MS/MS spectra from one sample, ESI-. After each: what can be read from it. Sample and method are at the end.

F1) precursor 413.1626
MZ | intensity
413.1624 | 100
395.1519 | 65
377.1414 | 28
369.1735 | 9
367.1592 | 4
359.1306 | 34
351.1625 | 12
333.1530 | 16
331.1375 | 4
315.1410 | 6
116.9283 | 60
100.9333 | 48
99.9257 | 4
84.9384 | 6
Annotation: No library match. No formula scored well. Losses from the precursor: H2O to 395.1519, 2 H2O to 377.1414, CO2 to 369.1735, 3 H2O to 359.1306. It comes off at 306 s. CE 30.

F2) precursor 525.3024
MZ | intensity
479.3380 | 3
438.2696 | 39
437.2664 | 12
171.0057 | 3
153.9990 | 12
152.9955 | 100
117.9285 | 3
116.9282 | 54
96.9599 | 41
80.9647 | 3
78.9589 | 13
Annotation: Ion formula probably C24H47NO9P-. What was isolated is the M+1 isotope of that ion. The spectrum may be mixed. It comes off at 299 s. CE 30.

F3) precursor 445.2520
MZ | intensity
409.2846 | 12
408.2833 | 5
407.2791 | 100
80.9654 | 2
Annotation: Likely cholic acid, CC(CCC(=O)O)C1CCC2C3C(O)CC4CC(O)CCC4(C)C3CC(O)C12C or a close isomer (C24H40O5, [M+Cl]-). What was isolated is the M+2 isotope of that ion. Estimated probability 0.76. It comes off at 294 s. CE 30.

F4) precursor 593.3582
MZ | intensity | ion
593.3571 | 100 | C35H49N2O6- precursor
549.3691 | 2 | C34H49N2O4- (CO2 lost)
514.2817 | 1 | 
464.3006 | 5 | C26H42NO6-
203.0822 | 10 | C11H11N2O2-
100.9336 | 1 | 
74.0246 | 1 | C2H4NO2-
65.9298 | 4 | 
Annotation: Likely Trp-CA, CC(CCC(=O)NC(Cc1c[nH]c2ccccc12)C(=O)O)C1CCC2C3C(O)CC4CC(O)CCC4(C)C3CC(O)C12C or a close isomer (C35H50N2O6, [M-H]-). Class: Steroids and steroid derivatives. Estimated probability 0.90. It comes off at 297 s. CE 30.
Ranked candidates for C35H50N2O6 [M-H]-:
- Trp-CA, CC(CCC(=O)NC(Cc1c[nH]c2ccccc12)C(=O)O)C1CCC2C3C(O)CC4CC(O)CCC4(C)C3CC(O)C12C (20%)
- CC(CCC(=O)n1cc(CC(N)C(=O)O)c2ccccc21)C1CCC2C3C(O)CC4CC(O)CCC4(C)C3CC(O)C12C (4%)
- CC(CCC(=O)NC(Cc1c[nH]c2ccccc12)C(=O)O)C1C(O)CC2C3C(O)CC4CC(O)CCC4(C)C3CCC21C (in silico) (3%)
- none of these (73%)

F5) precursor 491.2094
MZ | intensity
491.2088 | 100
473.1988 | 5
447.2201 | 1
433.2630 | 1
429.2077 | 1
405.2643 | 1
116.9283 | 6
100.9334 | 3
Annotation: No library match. No formula scored well. Losses from the precursor: H2O to 473.1988, CO2 to 447.2201. It comes off at 298 s. CE 30.

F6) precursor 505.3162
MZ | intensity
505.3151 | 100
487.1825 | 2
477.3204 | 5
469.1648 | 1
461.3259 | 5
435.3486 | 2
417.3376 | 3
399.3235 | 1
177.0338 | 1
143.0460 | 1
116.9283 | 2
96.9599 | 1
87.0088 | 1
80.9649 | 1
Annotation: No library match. Tentative formulas, best first: C29H45O7- (44% of fragment height). If right, neutral C29H46O7, [M-H]-. Assuming C29H45O7-: main product ions: 477.3204 C28H45O6-, 461.3259 C28H45O5-, 417.3376 C27H45O3-, 87.0088 C3H3O3-. Losses from the precursor: CO to 477.3204, CO2 to 461.3259. It comes off at 301 s. CE 30.

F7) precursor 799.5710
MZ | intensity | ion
408.2822 | 4 | 
407.2784 | 100 | C24H39O5-
391.2843 | 3 | 
Annotation: Ion formula probably C48H79O9-. Estimated probability 0.58. It comes off at 297 s. CE 30.
Ranked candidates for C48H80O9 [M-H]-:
- CC(CCC(=O)O)C1CCC(C)C2C(O)CC3CC(OC(=O)CCC(C)C4CCC5C6C(O)CC7CC(O)CCC7(C)C6CC(O)C45C)CCC3(C)C2CC(O)C1 (25%)
- none of these (75%)

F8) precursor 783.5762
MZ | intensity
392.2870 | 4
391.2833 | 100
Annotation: The ion is C48H79O8-. It comes off at 298 s. CE 30.

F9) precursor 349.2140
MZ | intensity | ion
313.2371 | 100 | C18H33O4- (HCl lost)
313.1923 | 3 | 
178.7805 | 4 | 
163.9487 | 4 | 
96.9601 | 23 | 
77.8837 | 4 | 
Annotation: C18H34ClO4-; most likely C18H34O4 as [M+Cl]-. No structure assigned. Estimated probability 0.76. It comes off at 302 s. CE 30.
Ranked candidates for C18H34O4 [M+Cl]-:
- 9-hydroxy-9-(5-pentyloxolan-2-yl)nonanoic acid, CCCCCC1CCC(C(O)CCCCCCCC(=O)O)O1 (10%)
- none of these (90%)

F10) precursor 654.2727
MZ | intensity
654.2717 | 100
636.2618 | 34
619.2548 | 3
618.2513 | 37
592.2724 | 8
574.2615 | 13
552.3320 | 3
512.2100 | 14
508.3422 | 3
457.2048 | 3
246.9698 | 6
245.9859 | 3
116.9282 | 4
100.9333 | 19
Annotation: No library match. No formula scored well. Losses from the precursor: H2O to 636.2618, 2 H2O to 618.2513. It comes off at 303 s. CE 30.

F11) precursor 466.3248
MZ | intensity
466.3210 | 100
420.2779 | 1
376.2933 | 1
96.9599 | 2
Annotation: Ion formula probably C27H45O6-. What was isolated is the M+1 isotope of that ion. It comes off at 307 s. CE 30.

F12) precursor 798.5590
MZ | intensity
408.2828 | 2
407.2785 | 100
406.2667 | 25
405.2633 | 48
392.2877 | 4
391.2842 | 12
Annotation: C48H77O9-; most likely C48H78O9 as [M-H]-. No structure assigned. What was isolated is the M+1 isotope of that ion. Estimated probability 0.73. It comes off at 298 s. CE 30.

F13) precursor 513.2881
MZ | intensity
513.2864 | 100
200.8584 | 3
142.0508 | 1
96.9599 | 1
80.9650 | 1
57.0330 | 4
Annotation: Ion formula probably C27H45O7S-. It comes off at 305 s. CE 30.

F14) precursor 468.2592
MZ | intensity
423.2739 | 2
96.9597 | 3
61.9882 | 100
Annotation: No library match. Tentative formulas, best first: C24H38NO8- (63% of fragment height). It comes off at 293 s. CE 30.

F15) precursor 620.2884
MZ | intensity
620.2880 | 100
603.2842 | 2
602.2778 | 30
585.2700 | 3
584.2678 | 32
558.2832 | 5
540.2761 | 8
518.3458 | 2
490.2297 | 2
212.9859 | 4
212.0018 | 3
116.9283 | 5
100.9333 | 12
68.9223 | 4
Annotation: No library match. No formula scored well. Losses from the precursor: H2O to 602.2778, 2 H2O to 584.2678. It comes off at 302 s. CE 30.

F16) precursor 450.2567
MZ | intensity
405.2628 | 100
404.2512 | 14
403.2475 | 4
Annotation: The ion is C25H37O7-. Class: Steroids and steroid derivatives. What was isolated is the M+1 isotope of that ion. Estimated probability 0.96. It comes off at 291 s. CE 30.

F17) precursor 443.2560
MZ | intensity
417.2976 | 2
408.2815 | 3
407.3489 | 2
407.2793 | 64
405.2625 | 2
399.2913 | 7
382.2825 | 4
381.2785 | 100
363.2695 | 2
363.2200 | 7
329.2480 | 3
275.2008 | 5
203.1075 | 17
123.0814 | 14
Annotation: The ion is C24H40ClO5-. It comes off at 302 s. CE 30.

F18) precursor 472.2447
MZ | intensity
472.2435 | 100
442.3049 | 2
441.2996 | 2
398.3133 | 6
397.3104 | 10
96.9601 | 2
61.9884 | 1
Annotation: The ion is C24H39O7S-. What was isolated is the M+1 isotope of that ion. It comes off at 299 s. CE 30.

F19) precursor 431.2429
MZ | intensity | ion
386.2414 | 2 | 
385.2371 | 100 | C24H33O4- (CH2O2 lost)
177.0338 | 9 | 
143.0458 | 11 | 
124.0071 | 2 | 
Annotation: Ion formula probably C25H35O6-. Estimated probability 0.71. It comes off at 300 s. CE 30.

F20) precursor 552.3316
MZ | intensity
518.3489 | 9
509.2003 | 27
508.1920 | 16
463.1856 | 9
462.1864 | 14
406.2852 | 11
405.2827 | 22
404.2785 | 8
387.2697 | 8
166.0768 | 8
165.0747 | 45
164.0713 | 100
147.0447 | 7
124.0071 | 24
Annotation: Ion formula probably C33H46NO6-. It comes off at 292 s. CE 30.

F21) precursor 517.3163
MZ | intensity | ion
472.3126 | 3 | 
471.3105 | 100 | C29H43O5- (CH2O2 lost)
Annotation: Ion formula probably C30H45O7-. Estimated probability 0.78. It comes off at 307 s. CE 30.

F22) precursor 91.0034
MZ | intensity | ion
77.2041 | 7 | 
63.4368 | 8 | 
44.9981 | 100 | CHO2- (CH2O2 lost)
Annotation: The ion is C2H3O4-. A better scan would help confirm this. Estimated probability 0.92. The spectrum may be mixed. It comes off at 295 s. CE 30.

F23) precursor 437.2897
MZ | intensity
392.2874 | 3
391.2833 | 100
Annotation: The ion is C25H41O6-. It comes off at 297 s. CE 30.

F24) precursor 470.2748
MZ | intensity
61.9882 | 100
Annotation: Ion formula probably C24H40NO8-. A better scan would help confirm this. Estimated probability 0.72. It comes off at 294 s. CE 30.

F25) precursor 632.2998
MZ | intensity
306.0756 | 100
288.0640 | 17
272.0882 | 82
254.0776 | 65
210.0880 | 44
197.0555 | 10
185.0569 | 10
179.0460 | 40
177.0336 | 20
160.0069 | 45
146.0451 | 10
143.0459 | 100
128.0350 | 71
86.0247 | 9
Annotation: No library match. Tentative formulas, best first: C32H46N3O8S- (92% of fragment height). If right, neutral C32H47N3O8S, [M-H]-. Assuming C32H46N3O8S-: main product ions: 272.0882 C10H14N3O6-, 254.0776 C10H12N3O5-, 210.0880 C9H12N3O3-, 197.0555 C8H9N2O4-, 185.0569 C7H9N2O4-, 179.0460 C8H7N2O3-, 160.0069 C5H6NO3S-, 146.0451 C5H8NO4-, 143.0459 C5H7N2O3-, 128.0350 C5H6NO3-, 86.0247 C3H4NO2-. It comes off at 299 s. CE 30.

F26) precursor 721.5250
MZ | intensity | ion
408.2819 | 3 | 
407.2789 | 39 | C24H39O5-
314.2411 | 4 | 
313.2374 | 100 | C18H33O4-
255.2326 | 2 | 
Annotation: Ion formula probably C42H73O9-. Estimated probability 0.58. It comes off at 305 s. CE 30.

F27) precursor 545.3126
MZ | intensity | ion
545.3140 | 100 | C31H45O8- precursor
499.3056 | 7 | C30H43O6- (CH2O2 lost)
499.1750 | 1 | 
60.5916 | 4 | 
Annotation: The ion is C31H45O8-. Another ion of the same compound would help confirm this. Estimated probability 0.94. It comes off at 303 s. CE 30.

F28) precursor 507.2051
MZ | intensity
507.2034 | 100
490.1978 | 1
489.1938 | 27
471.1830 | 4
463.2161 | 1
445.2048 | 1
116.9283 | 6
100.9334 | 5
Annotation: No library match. Tentative formulas, best first: C25H33FN2O6P- (61% of fragment height); C26H35O8S- (61% of fragment height). If right, neutral C25H34FN2O6P, [M-H]-. Assuming C25H33FN2O6P-: assigned ions: 489.1938 C25H31FN2O5P-, 471.1830 C25H29FN2O4P-, 445.2048 C24H31FN2O3P-. Losses from the precursor: H2O to 489.1938, 2 H2O to 471.1830. It comes off at 293 s. CE 30.

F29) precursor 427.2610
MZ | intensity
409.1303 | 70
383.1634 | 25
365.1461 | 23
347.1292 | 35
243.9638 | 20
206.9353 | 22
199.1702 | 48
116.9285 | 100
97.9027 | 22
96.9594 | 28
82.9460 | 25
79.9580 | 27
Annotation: The ion is C24H40ClO4-. A better scan would help confirm this. Much of the strong signal is not assigned to this ion. It comes off at 299 s. CE 30.

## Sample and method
Organism or sample type: Mus musculus
MS platform: Thermo Orbitrap Exploris 120
Preparation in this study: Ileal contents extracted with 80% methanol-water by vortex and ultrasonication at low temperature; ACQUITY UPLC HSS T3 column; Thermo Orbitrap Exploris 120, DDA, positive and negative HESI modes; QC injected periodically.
This injection: material: ileal contents; time: 8 weeks; extract: 80% methanol-water; treatment: sodium fluoride (gavage); dose: 12 mg/kg; strain: C57BL/6J
Project: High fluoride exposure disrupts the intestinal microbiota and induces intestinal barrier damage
